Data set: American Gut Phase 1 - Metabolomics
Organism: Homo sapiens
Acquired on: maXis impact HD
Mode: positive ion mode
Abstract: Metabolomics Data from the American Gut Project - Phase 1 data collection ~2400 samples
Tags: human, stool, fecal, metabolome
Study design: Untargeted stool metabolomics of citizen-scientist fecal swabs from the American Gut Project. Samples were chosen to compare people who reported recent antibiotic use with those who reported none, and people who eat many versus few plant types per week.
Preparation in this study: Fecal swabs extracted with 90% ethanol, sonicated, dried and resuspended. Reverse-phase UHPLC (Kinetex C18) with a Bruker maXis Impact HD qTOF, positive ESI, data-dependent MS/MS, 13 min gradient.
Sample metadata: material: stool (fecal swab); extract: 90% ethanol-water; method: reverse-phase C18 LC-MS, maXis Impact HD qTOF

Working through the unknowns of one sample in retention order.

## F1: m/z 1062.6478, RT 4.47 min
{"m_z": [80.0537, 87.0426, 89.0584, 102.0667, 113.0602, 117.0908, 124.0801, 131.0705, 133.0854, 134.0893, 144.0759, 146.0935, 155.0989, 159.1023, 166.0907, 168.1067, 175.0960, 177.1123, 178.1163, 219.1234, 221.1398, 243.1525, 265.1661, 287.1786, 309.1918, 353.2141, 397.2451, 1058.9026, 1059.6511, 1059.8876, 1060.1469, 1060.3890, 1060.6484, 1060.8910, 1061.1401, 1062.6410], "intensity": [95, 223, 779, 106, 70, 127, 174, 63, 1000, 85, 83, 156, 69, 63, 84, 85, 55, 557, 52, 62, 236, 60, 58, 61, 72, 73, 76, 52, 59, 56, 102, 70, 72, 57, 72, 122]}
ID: Low-mass fragments fit 144.0759 C5H10N3O2+, 133.0854 C6H13O3+, 117.0908 C6H13O2+. No confident formula. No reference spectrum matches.

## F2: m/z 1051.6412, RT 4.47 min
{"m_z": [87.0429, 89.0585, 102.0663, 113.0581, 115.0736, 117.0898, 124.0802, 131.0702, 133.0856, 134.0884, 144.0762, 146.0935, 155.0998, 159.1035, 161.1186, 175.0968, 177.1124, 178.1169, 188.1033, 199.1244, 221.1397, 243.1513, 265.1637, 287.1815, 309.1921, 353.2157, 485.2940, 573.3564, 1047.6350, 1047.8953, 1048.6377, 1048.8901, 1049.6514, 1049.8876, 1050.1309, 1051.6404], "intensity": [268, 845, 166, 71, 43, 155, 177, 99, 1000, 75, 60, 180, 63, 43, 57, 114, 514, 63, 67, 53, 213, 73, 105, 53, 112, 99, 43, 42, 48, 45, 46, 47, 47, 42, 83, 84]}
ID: Low-mass fragments fit 144.0762 C5H10N3O2+, 133.0856 C6H13O3+, 131.0702 C6H11O3+. No confident formula. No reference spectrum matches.

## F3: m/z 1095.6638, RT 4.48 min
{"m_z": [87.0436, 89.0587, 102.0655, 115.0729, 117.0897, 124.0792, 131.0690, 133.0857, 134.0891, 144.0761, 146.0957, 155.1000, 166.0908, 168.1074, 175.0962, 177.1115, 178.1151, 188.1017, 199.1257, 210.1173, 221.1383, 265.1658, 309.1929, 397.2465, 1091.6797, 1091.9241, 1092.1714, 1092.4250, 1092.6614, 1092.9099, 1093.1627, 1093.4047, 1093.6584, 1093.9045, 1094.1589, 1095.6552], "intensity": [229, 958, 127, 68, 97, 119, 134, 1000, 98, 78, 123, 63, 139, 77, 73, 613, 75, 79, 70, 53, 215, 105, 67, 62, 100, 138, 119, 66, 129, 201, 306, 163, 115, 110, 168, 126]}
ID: Low-mass fragments fit 146.0957 C10H12N+, 144.0761 C5H10N3O2+, 133.0857 C6H13O3+, 102.0655 C3H8N3O+, 87.0436 C4H7O2+. No confident formula. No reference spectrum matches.

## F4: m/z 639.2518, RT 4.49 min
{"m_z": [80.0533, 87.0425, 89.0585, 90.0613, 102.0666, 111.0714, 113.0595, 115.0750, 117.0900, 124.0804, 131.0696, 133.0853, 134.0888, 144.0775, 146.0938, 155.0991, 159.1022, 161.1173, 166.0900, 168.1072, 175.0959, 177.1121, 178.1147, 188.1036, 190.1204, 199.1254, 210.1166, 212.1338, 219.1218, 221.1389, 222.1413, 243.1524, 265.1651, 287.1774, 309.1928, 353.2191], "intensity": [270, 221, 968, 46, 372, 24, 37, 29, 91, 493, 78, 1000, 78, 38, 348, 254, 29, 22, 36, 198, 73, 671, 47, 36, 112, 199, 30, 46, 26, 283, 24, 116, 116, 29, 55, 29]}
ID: Low-mass fragments fit 133.0853 C6H13O3+, 131.0696 C6H11O3+. No confident formula. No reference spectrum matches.

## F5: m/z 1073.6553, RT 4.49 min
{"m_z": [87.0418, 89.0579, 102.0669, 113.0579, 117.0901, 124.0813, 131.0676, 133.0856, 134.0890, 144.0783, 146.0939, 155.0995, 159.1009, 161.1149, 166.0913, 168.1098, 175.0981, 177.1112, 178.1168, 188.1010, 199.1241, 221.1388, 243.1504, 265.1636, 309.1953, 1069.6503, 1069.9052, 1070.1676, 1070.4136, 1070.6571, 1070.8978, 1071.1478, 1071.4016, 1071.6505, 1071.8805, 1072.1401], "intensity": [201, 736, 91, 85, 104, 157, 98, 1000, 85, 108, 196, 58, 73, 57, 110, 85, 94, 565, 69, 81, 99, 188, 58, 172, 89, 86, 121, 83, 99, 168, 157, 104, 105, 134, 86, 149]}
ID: Low-mass fragments fit 159.1009 C8H15O3+, 133.0856 C6H13O3+. No confident formula. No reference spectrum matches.

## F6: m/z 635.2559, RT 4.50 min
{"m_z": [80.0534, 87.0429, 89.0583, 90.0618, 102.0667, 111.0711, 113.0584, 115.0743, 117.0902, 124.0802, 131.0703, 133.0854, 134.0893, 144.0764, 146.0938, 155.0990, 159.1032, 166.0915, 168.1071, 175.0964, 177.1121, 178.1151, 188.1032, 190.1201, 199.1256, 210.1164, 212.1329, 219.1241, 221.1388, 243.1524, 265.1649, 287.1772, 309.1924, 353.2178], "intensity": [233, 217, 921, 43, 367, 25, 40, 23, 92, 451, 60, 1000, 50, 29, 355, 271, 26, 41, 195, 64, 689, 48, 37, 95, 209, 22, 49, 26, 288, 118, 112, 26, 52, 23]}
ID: Low-mass fragments fit 133.0854 C6H13O3+, 131.0703 C6H11O3+. No confident formula. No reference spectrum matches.

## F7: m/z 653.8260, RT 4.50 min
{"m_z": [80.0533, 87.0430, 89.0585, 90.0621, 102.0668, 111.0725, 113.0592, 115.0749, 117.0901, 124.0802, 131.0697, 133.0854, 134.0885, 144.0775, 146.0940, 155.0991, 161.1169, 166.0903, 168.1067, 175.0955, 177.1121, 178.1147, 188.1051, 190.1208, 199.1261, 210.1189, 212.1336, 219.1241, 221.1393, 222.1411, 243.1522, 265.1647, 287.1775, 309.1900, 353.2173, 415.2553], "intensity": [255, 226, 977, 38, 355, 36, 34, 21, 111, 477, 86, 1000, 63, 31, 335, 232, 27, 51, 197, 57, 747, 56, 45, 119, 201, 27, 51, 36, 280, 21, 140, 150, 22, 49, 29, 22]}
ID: Low-mass fragments fit 133.0854 C6H13O3+, 131.0697 C6H11O3+. No confident formula. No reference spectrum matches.

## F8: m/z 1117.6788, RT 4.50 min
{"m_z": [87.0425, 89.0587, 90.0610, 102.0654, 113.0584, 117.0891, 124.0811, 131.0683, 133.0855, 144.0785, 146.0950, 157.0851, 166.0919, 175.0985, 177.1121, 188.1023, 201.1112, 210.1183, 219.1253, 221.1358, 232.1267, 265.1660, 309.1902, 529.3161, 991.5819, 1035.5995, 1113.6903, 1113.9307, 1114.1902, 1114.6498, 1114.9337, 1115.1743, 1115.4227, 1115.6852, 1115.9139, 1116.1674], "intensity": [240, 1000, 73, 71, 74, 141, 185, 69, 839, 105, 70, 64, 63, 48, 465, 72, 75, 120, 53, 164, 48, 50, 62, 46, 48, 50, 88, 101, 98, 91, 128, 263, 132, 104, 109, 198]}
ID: Low-mass fragments fit 157.0851 C8H13O3+, 133.0855 C6H13O3+, 102.0654 C3H8N3O+. No confident formula. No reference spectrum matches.

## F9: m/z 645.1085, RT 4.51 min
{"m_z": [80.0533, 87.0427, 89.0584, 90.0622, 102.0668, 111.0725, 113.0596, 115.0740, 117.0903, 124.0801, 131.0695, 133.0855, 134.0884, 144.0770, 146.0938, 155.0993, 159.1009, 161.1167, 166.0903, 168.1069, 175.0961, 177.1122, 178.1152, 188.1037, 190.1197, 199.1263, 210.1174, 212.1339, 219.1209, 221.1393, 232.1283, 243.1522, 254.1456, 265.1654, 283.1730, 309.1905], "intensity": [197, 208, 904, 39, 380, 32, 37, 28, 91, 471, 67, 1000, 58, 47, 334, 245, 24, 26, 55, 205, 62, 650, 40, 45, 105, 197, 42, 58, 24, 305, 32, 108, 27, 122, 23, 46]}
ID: Low-mass fragments fit 133.0855 C6H13O3+, 131.0695 C6H11O3+. No confident formula. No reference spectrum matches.

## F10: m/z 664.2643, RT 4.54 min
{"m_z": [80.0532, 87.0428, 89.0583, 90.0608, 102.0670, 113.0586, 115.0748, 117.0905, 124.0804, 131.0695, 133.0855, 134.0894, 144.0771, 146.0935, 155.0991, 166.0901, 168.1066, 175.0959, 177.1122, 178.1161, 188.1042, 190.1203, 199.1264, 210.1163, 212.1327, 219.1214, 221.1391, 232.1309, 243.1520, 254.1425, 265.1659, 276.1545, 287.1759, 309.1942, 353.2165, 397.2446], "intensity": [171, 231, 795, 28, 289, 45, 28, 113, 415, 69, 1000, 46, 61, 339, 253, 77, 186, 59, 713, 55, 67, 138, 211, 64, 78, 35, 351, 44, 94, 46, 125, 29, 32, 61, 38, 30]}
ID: Low-mass fragments fit 133.0855 C6H13O3+, 131.0695 C6H11O3+, 117.0905 C6H13O2+. No confident formula. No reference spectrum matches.

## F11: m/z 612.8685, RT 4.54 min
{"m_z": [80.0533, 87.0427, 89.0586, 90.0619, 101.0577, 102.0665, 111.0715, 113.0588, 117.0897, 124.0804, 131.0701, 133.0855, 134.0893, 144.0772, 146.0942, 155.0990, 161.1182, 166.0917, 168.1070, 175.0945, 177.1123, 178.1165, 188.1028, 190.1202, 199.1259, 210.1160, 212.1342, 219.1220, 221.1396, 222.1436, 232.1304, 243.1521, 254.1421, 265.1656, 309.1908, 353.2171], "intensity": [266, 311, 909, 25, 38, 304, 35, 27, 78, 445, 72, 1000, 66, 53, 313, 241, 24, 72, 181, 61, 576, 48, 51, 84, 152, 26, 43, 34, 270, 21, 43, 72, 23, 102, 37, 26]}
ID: Low-mass fragments fit 133.0855 C6H13O3+, 131.0701 C6H11O3+. No confident formula. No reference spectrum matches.

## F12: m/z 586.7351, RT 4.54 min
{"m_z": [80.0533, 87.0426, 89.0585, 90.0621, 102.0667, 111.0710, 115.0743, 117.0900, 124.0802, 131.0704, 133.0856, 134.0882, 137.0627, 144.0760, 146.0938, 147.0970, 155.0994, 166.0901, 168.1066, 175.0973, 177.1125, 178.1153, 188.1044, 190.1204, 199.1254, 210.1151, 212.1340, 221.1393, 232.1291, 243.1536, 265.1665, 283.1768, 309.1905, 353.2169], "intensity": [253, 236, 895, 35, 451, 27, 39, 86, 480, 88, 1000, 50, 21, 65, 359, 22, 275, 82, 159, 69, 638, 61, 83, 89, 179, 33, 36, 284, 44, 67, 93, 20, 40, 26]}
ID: Low-mass fragments fit 144.0760 C5H10N3O2+, 133.0856 C6H13O3+, 131.0704 C6H11O3+. No confident formula. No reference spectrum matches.

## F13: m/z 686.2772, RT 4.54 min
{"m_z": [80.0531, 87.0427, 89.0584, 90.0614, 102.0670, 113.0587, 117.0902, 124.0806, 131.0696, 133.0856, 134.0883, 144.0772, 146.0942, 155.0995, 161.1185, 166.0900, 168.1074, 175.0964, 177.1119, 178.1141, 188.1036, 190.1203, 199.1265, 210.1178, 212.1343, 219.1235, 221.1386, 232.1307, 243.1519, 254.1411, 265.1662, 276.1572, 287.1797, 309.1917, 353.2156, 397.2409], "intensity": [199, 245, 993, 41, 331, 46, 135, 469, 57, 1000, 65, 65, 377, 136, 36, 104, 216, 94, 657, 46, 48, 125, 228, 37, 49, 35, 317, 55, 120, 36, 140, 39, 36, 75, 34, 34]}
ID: Low-mass fragments fit 133.0856 C6H13O3+, 131.0696 C6H11O3+. No confident formula. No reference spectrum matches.

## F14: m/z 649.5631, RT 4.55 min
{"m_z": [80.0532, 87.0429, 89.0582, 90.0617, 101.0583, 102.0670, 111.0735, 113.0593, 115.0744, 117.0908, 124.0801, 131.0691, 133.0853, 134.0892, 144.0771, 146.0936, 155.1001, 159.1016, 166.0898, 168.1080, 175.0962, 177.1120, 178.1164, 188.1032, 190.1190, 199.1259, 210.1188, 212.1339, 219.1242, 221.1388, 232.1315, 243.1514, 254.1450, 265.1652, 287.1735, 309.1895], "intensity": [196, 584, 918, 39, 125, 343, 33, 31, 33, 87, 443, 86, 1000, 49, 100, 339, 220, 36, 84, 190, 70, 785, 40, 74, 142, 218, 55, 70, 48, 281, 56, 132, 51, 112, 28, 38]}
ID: Tentative composition C37H77O8+.
Peak assignments: m/z 87.0429 C4H7O2+; m/z 117.0908 C6H13O2+; m/z 131.0691 C6H11O3+; m/z 175.0962 C8H15O4+

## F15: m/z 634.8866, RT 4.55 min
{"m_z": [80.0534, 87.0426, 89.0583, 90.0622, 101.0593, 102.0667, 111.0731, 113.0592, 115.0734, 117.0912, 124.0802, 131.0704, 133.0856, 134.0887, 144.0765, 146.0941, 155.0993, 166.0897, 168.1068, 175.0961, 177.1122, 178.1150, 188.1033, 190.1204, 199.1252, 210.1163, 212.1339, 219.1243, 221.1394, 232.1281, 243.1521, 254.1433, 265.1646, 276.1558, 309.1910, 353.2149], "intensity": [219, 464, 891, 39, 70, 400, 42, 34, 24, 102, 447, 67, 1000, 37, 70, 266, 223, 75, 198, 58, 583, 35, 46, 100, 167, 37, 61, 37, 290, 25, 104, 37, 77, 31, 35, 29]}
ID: Low-mass fragments fit 144.0765 C5H10N3O2+, 133.0856 C6H13O3+, 131.0704 C6H11O3+, 117.0912 C6H13O2+, 101.0593 C5H9O2+. No confident formula. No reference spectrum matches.

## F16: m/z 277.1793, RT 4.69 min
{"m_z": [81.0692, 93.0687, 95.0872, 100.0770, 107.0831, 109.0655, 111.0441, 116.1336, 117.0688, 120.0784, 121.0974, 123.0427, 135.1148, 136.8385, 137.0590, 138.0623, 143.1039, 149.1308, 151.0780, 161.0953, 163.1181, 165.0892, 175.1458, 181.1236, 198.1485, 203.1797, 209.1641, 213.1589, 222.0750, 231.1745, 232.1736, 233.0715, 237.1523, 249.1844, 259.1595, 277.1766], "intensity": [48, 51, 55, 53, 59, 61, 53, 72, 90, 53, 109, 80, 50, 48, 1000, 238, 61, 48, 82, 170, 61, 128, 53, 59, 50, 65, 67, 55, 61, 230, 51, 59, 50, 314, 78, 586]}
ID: Losses from the precursor: CO to 249.1844. Formula candidates: C17H25O3+, score 0.63. Under C17H25O3+: fragments: 249.1844 C16H25O2+, 231.1745 C16H23O+, 203.1797 C15H23+, 161.0953 C11H13O+, 137.0590 C8H9O2+, 123.0427 C7H7O2+, 117.0688 C9H9+, 111.0441 C6H7O2+, 93.0687 C7H9+, 81.0692 C6H9+. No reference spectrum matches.
